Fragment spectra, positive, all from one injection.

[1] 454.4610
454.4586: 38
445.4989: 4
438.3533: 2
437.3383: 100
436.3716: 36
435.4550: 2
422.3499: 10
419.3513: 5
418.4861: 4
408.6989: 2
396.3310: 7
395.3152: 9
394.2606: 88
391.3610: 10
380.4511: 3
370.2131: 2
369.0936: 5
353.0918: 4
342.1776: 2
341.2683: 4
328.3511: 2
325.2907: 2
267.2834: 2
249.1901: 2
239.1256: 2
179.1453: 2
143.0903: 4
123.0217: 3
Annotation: Tentative composition C29H60NO2+. A better scan would help confirm this. Much of the strong signal is not assigned to this ion. It comes off at 2404 s.

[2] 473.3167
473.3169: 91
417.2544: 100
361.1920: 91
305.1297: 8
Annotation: C29H46O3P+; most likely C29H45O3P as [M+H]+. No structure assigned. Likely class: Benzene and substituted derivatives. (p = 0.70). It comes off at 2399 s.
Candidates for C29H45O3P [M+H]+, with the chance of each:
CC(C)(C)c1ccc(OP(C)(=O)Oc2ccc(C(C)(C)C)cc2C(C)(C)C)c(C(C)(C)C)c1 (0.30)
bis(2,4-ditert-butylphenyl) methyl phosphite, COP(Oc1ccc(C(C)(C)C)cc1C(C)(C)C)Oc1ccc(C(C)(C)C)cc1C(C)(C)C (0.11)
Cc1cc(C(C)(C)C)c(OP(O)Oc2ccc(C(C)(C)C)cc2C(C)(C)C)c(C(C)(C)C)c1 (0.04)
Cc1cc(C(C)(C)C)cc(C(C)(C)C)c1OP(O)Oc1ccc(C(C)(C)C)cc1C(C)(C)C (0.03)
something else (0.52)
Fragment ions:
473.3169 C29H46O3P+ precursor
417.2544 C25H38O3P+ (loss of C4H8)
361.1920 C21H30O3P+
305.1297 C17H22O3P+

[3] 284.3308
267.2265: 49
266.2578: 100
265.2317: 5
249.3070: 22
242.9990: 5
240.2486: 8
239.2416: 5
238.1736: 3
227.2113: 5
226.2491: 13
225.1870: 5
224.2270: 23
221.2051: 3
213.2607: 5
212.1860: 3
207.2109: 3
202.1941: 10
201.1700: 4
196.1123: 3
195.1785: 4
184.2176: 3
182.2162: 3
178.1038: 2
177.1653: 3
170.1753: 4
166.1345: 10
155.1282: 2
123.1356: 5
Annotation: Tentative composition C19H42N+. Much of the strong signal is not assigned to this ion. It comes off at 2408 s.

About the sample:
Organism: Homo sapiens
Instrument: LTQ Orbitrap Velos
Time: 0 h
Extract: MPLEx chloroform/methanol, organic phase
Material: primary human airway epithelial cells
Treatment: icMERS-CoV infection
Method: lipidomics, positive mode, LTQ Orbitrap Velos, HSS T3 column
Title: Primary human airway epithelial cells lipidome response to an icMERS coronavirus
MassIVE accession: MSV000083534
